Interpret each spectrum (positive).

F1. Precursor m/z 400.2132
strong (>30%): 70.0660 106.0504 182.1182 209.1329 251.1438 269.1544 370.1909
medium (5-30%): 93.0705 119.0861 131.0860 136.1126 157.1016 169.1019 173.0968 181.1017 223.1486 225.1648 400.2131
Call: By mass alone: 169.1019 C13H13+, 157.1016 C12H13+, 131.0860 C10H11+, 106.0504 C3H8NO3+, 93.0705 C7H9+. No confident formula. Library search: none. Observed at 11.4 min.

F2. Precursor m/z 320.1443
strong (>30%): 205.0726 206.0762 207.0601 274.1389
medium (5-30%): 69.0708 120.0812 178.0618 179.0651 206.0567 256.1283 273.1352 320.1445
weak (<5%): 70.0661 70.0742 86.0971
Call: Precursor loses CH2O2 to 274.1389. Composition C15H19N4O4+; not identified further. The selected precursor is its M+1 isotope peak. Observed at 11.4 min.

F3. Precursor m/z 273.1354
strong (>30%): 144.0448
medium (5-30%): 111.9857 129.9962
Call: Formula candidates: C14H17N4O2+, score 0.13. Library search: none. Observed at 11.4 min.

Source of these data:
Source: Bacillus amyloliquefaciens
MS platform: Q Exactive
Preparation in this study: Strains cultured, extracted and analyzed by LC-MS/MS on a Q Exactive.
Strain: GZYCT-4
Data set: Tiny Earth JGI strains Batch 1
